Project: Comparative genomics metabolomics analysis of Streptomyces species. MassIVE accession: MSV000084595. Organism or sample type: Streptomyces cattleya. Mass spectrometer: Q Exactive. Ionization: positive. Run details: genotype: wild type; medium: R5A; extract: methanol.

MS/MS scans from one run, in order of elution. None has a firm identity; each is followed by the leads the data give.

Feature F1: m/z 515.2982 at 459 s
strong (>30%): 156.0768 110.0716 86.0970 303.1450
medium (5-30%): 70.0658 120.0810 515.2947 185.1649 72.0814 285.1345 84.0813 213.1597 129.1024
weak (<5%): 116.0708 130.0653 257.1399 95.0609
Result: Tentative composition C26H39N6O5+. Confidence 0.58.
Peaks: 515.2947 C26H39N6O5+ precursor; 303.1450 C15H19N4O3+; 285.1345 C15H17N4O2+; 257.1399 C14H17N4O+; 213.1597 C11H21N2O2+; 185.1649 C10H21N2O+; 156.0768 C6H10N3O2+; 130.0653 C9H8N+; 129.1024 C6H13N2O+; 120.0810 C8H10N+; 116.0708 C5H10NO2+; 110.0716 C5H8N3+; 86.0970 C5H12N+; 84.0813 C5H10N+; 72.0814 C4H10N+; 70.0658 C4H8N+

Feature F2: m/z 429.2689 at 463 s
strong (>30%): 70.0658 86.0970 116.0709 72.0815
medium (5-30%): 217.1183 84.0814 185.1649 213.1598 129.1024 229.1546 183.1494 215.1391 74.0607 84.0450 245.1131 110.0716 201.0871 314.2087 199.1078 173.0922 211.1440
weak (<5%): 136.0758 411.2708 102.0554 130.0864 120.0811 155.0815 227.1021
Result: By mass alone: 173.0922 C7H13N2O3+, 129.1024 C6H13N2O+, 116.0709 C5H10NO2+, 110.0716 C5H8N3+, 86.0970 C5H12N+, 84.0814 C5H10N+, 84.0450 C4H6NO+. Often a marker: 86.0970 (leucine or isoleucine immonium), 84.0814 (lysine or pipecolate immonium); isomers are possible. Formula: undetermined. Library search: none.

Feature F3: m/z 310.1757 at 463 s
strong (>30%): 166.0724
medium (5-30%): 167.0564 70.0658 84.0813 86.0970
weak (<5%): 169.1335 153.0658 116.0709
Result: Tentative composition C15H24N3O4+. Another ion of the same compound would help confirm this.

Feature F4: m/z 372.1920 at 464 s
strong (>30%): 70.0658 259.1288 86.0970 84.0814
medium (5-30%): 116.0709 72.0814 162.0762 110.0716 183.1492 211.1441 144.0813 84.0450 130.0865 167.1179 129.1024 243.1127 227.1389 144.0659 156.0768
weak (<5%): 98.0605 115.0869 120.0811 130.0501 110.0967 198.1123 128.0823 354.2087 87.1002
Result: By mass alone: 167.1179 C9H15N2O+, 162.0762 C6H12NO4+, 156.0768 C6H10N3O2+, 144.0813 C10H10N+, 144.0659 C6H10NO3+, 130.0865 C6H12NO2+, 129.1024 C6H13N2O+, 116.0709 C5H10NO2+, 110.0716 C5H8N3+, 86.0970 C5H12N+, 84.0814 C5H10N+, 84.0450 C4H6NO+. Often a marker: 86.0970 (leucine or isoleucine immonium), 84.0814 (lysine or pipecolate immonium); isomers are possible. Formula: undetermined. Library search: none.

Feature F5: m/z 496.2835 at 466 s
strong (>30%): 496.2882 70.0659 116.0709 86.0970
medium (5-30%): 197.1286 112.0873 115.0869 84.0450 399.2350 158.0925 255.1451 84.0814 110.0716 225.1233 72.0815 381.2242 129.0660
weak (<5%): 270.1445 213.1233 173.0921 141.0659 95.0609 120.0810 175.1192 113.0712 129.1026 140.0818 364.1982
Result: By mass alone: 173.0921 C7H13N2O3+, 158.0925 C6H12N3O2+, 141.0659 C6H9N2O2+, 129.0660 C5H9N2O2+, 116.0709 C5H10NO2+, 115.0869 C5H11N2O+, 112.0873 C5H10N3+, 110.0716 C5H8N3+, 86.0970 C5H12N+, 84.0814 C5H10N+, 84.0450 C4H6NO+. Often a marker: 86.0970 (leucine or isoleucine immonium), 84.0450 (glutamate or glutamine fragment); isomers are possible. Formula: undetermined. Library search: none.

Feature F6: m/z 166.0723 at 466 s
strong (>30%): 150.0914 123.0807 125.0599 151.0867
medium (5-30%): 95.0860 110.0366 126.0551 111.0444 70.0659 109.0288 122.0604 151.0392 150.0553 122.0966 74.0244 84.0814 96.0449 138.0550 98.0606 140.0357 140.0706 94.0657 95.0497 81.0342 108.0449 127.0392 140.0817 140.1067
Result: Tentative composition C6H8N5O+. Possibly formed in the source. Some main peaks are unassigned, so the spectrum may be mixed.

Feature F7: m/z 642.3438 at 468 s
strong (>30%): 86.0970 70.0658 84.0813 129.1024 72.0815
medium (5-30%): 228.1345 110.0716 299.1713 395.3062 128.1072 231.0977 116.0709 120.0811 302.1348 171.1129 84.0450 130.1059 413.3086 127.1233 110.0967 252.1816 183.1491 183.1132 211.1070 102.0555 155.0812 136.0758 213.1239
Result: Likely formula C28H47N7O10 ([M+H]+, ion C28H48N7O10+). Likely class: Polypeptides. A better scan would help confirm this. Confidence 0.84.
Peaks: 413.3086 C16H41N6O6+; 302.1348 C12H20N3O6+; 231.0977 C9H15N2O5+; 228.1345 C10H18N3O3+; 213.1239 C10H17N2O3+; 183.1491 C10H19N2O+; 183.1132 C9H15N2O2+; 171.1129 C8H15N2O2+; 155.0812 C7H11N2O2+; 136.0758 C8H10NO+; 129.1024 C6H13N2O+; 128.1072 C7H14NO+; 127.1233 C7H15N2+; 120.0811 C8H10N+; 116.0709 C5H10NO2+; 110.0967 C7H12N+; 110.0716 C5H8N3+; 102.0555 C4H8NO2+; 86.0970 C5H12N+; 84.0813 C5H10N+; 84.0450 C4H6NO+; 72.0815 C4H10N+; 70.0658 C4H8N+

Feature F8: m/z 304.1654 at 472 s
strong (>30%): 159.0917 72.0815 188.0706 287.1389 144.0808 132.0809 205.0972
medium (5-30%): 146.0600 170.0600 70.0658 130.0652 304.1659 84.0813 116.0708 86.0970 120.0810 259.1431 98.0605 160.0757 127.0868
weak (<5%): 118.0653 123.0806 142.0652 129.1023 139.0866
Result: Likely Val-trp, CC(C)C(N)C(=O)NC(Cc1c[nH]c2ccccc12)C(=O)O or a close isomer (C16H21N3O3, [M+H]+). Confidence 0.74.
Peaks: 304.1659 C16H22N3O3+ precursor; 287.1389 C16H19N2O3+ loss of NH3; 205.0972 C11H13N2O2+ loss of C5H9NO; 188.0706 C11H10NO2+; 170.0600 C11H8NO+; 160.0757 C10H10NO+; 159.0917 C10H11N2+; 146.0600 C9H8NO+; 144.0808 C10H10N+; 132.0809 C9H10N+; 130.0652 C9H8N+; 127.0868 C6H11N2O+; 120.0810 C8H10N+; 118.0653 C8H8N+; 116.0708 C5H10NO2+; 98.0605 C5H8NO+; 86.0970 C5H12N+; 84.0813 C5H10N+; 72.0815 C4H10N+; 70.0658 C4H8N+
Structure candidates for C16H21N3O3 [M+H]+, most likely first: Val-trp, CC(C)C(N)C(=O)NC(Cc1c[nH]c2ccccc12)C(=O)O 74%; tryptophylvaline, CC(C)C(NC(=O)C(N)Cc1c[nH]c2ccccc12)C(=O)O 4%; 2-(2-aminopentanoylamino)-3-(1H-indol-3-yl)propanoic acid, CCCC(N)C(=O)NC(Cc1c[nH]c2ccccc12)C(=O)O 3%; not listed 19%

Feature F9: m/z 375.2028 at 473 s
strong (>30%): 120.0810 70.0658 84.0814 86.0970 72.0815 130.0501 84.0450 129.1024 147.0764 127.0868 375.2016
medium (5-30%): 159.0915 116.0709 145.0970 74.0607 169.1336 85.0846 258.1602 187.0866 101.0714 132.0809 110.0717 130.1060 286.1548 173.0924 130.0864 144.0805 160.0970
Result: [M+H]+ of C19H26N4O4; a weak lead is CCC(C)C(NC(=O)C(N)Cc1c[nH]c2ccccc12)C(=O)NCC(=O)O or something close to it. A better scan would help confirm this. Confidence 0.51.
Peaks: 375.2016 C19H27N4O4+ precursor; 286.1548 C16H20N3O2+ loss of C3H7NO2; 258.1602 C15H20N3O+; 187.0866 C11H11N2O+; 173.0924 C7H13N2O3+; 169.1336 C9H17N2O+; 159.0915 C10H11N2+; 147.0764 C5H11N2O3+; 145.0970 C6H13N2O2+; 144.0805 C10H10N+; 132.0809 C9H10N+; 130.0864 C6H12NO2+; 130.0501 C5H8NO3+; 129.1024 C6H13N2O+; 127.0868 C6H11N2O+; 120.0810 C8H10N+; 116.0709 C5H10NO2+; 110.0717 C5H8N3+; 101.0714 C4H9N2O+; 86.0970 C5H12N+; 84.0814 C5H10N+; 84.0450 C4H6NO+; 74.0607 C3H8NO+; 72.0815 C4H10N+; 70.0658 C4H8N+

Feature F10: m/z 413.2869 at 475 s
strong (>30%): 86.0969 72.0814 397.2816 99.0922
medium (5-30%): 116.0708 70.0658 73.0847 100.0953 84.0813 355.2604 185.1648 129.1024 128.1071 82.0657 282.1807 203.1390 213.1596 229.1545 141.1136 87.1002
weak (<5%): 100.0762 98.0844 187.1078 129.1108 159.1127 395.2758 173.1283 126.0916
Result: [M+H]+ of C19H36N6O4; a weak lead is Leupeptin analogue LVR (or VLR), CC(=O)NC(CC(C)C)C(=O)NC(C(=O)NC(C=O)CCCN=C(N)N)C(C)C or something close to it. A better scan would help confirm this. Confidence 0.66.
Peaks: 229.1545 C11H21N2O3+; 213.1596 C11H21N2O2+; 203.1390 C9H19N2O3+; 187.1078 C8H15N2O3+; 185.1648 C10H21N2O+; 141.1136 C6H13N4+; 129.1024 C6H13N2O+; 128.1071 C7H14NO+; 116.0708 C5H10NO2+; 100.0762 C5H10NO+; 99.0922 C5H11N2+; 86.0969 C5H12N+; 84.0813 C5H10N+; 82.0657 C5H8N+; 72.0814 C4H10N+; 70.0658 C4H8N+
Structure candidates for C19H36N6O4 [M+H]+, most likely first: Leupeptin analogue LVR (or VLR), CC(=O)NC(CC(C)C)C(=O)NC(C(=O)NC(C=O)CCCN=C(N)N)C(C)C 16%; not listed 84%

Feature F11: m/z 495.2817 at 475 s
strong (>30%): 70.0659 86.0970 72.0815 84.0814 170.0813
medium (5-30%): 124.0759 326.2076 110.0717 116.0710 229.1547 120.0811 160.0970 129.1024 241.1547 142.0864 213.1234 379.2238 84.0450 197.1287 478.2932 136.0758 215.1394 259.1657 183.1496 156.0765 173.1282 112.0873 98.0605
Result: Likely formula C24H38N4O7 ([M+H]+, ion C24H39N4O7+). A better scan would help confirm this. Confidence 0.92.
Peaks: 379.2238 C20H31N2O5+; 326.2076 C16H28N3O4+; 259.1657 C12H23N2O4+; 241.1547 C12H21N2O3+; 229.1547 C11H21N2O3+; 215.1394 C10H19N2O3+; 213.1234 C10H17N2O3+; 197.1287 C10H17N2O2+; 183.1496 C10H19N2O+; 173.1282 C8H17N2O2+; 170.0813 C8H12NO3+; 160.0970 C7H14NO3+; 156.0765 C6H10N3O2+; 142.0864 C7H12NO2+; 136.0758 C8H10NO+; 129.1024 C6H13N2O+; 124.0759 C7H10NO+; 120.0811 C8H10N+; 116.0710 C5H10NO2+; 112.0873 C5H10N3+; 110.0717 C5H8N3+; 98.0605 C5H8NO+; 86.0970 C5H12N+; 84.0814 C5H10N+; 84.0450 C4H6NO+; 72.0815 C4H10N+; 70.0659 C4H8N+

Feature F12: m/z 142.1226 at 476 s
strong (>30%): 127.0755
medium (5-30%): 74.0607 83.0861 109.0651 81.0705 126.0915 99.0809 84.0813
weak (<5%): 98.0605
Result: Likely formula C8H15NO ([M+H]+, ion C8H16NO+). Some main peaks are unassigned, so the spectrum may be mixed.

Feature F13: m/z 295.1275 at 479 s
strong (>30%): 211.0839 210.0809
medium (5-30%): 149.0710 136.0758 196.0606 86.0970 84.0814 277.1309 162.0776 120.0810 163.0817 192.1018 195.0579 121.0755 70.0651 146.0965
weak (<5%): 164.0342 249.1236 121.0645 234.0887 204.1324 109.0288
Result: Mass differences fit C6H10O4 to 149.0710. By mass alone: 162.0776 C7H8N5+, 146.0965 C10H12N+, 136.0758 C8H10NO+, 120.0810 C8H10N+, 86.0970 C5H12N+, 84.0814 C5H10N+, 70.0651 C4H8N+. Formula: undetermined. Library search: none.

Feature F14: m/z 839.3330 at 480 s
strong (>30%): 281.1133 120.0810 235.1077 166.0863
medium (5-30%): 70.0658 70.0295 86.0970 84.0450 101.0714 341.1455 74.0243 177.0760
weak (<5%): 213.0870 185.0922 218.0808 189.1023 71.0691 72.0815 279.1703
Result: By mass alone: 120.0810 C8H10N+, 101.0714 C4H9N2O+, 86.0970 C5H12N+, 84.0450 C4H6NO+. Often a marker: 120.0810 (phenylalanine immonium); isomers are possible. Formula: undetermined. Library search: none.

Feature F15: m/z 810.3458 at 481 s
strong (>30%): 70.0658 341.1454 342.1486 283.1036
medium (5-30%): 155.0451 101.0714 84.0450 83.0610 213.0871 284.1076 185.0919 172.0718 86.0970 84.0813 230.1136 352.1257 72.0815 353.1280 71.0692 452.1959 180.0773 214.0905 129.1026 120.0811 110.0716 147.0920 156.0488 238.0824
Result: Tentative composition C42H48N7O10+. Confidence 0.63.
Peaks: 352.1257 C14H18N5O6+; 342.1486 C23H20NO2+; 284.1076 C20H14NO+; 238.0824 C10H12N3O4+; 230.1136 C9H16N3O4+; 213.0871 C9H13N2O4+; 185.0919 C8H13N2O3+; 180.0773 C8H10N3O2+; 172.0718 C6H10N3O3+; 155.0451 C6H7N2O3+; 147.0920 C9H11N2+; 129.1026 C6H13N2O+; 120.0811 C8H10N+; 110.0716 C5H8N3+; 101.0714 C4H9N2O+; 86.0970 C5H12N+; 84.0813 C5H10N+; 84.0450 C4H6NO+; 83.0610 C4H7N2+; 72.0815 C4H10N+; 70.0658 C4H8N+
Structure candidates for C42H47N7O10 [M+H]+, most likely first: CC1=CC(O)Oc2cc(NC(=O)C(Cc3ccc(O)cc3)NC(=O)C(Cc3ccccc3)NC(=O)C3CCCN3C(=O)C(CC(N)=O)NC(=O)C3CCC(=O)N3)ccc21 18%; not listed 82%

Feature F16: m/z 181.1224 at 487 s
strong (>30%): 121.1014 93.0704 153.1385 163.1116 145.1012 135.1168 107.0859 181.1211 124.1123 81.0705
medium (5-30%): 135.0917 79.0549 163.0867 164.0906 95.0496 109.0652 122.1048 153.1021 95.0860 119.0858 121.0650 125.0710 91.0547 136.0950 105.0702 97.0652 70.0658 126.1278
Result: Mass differences fit H2O to 163.1116, 2 H2O to 145.1012, CH2O2 to 135.1168, C2H4O2 to 121.1014. By mass alone: 163.1116 C11H15O+, 153.1021 C8H13N2O+, 135.1168 C10H15+, 135.0917 C8H11N2+, 125.0710 C6H9N2O+, 124.1123 C8H14N+, 121.1014 C9H13+, 121.0650 C8H9O+, 119.0858 C9H11+, 109.0652 C7H9O+, 107.0859 C8H11+, 105.0702 C8H9+, 97.0652 C6H9O+, 95.0860 C7H11+, 95.0496 C6H7O+, 93.0704 C7H9+, 91.0547 C7H7+, 81.0705 C6H9+, 79.0549 C6H7+. Formula: undetermined. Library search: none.

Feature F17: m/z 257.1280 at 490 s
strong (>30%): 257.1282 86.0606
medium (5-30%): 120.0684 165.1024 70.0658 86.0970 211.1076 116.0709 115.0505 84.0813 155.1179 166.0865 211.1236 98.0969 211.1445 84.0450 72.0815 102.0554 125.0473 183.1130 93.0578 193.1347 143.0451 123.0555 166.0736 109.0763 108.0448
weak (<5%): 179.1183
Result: Tentative composition C15H17N2O2+. A better scan would help confirm this. Confidence 0.62.
Peaks: 257.1282 C15H17N2O2+ precursor; 211.1236 C14H15N2+ loss of CH2O2; 166.0865 C9H12NO2+ loss of C6H5N; 165.1024 C9H13N2O+ loss of C6H4O; 125.0473 C6H7NO2+•; 123.0555 C6H7N2O+; 120.0684 C7H8N2+•; 116.0709 C5H10NO2+; 115.0505 C4H7N2O2+; 109.0763 C6H9N2+; 108.0448 C6H6NO+; 102.0554 C4H8NO2+; 98.0969 C6H12N+; 86.0970 C5H12N+; 86.0606 C4H8NO+; 84.0813 C5H10N+; 84.0450 C4H6NO+; 72.0815 C4H10N+; 70.0658 C4H8N+

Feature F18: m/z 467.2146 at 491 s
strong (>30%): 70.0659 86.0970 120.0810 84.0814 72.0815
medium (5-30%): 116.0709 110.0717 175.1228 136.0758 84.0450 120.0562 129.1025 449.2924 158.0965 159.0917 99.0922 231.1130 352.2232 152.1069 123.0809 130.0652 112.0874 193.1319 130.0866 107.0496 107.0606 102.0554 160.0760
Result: By mass alone: 159.0917 C10H11N2+, 158.0965 C11H12N+, 152.1069 C9H14NO+, 136.0758 C8H10NO+, 130.0866 C6H12NO2+, 130.0652 C9H8N+, 129.1025 C6H13N2O+, 123.0809 C8H11O+, 120.0810 C8H10N+, 120.0562 C6H6N3+, 116.0709 C5H10NO2+, 112.0874 C5H10N3+, 110.0717 C5H8N3+, 107.0606 C6H7N2+, 107.0496 C7H7O+, 102.0554 C4H8NO2+, 99.0922 C5H11N2+, 86.0970 C5H12N+, 84.0814 C5H10N+, 84.0450 C4H6NO+. Often a marker: 136.0758 (tyrosine immonium), 120.0810 (phenylalanine immonium), 110.0717 (histidine immonium); isomers are possible. Formula: undetermined. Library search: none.

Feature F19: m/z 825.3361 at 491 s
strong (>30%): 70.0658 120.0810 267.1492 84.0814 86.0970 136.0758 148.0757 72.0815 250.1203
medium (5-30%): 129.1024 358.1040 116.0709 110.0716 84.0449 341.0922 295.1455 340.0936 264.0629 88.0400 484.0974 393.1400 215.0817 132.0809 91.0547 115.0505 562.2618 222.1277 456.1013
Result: By mass alone: 136.0758 C8H10NO+, 132.0809 C9H10N+, 129.1024 C6H13N2O+, 120.0810 C8H10N+, 116.0709 C5H10NO2+, 115.0505 C4H7N2O2+, 110.0716 C5H8N3+, 91.0547 C7H7+, 86.0970 C5H12N+, 84.0814 C5H10N+, 84.0449 C4H6NO+. Often a marker: 136.0758 (tyrosine immonium), 120.0810 (phenylalanine immonium), 110.0716 (histidine immonium); isomers are possible. Formula: undetermined. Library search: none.
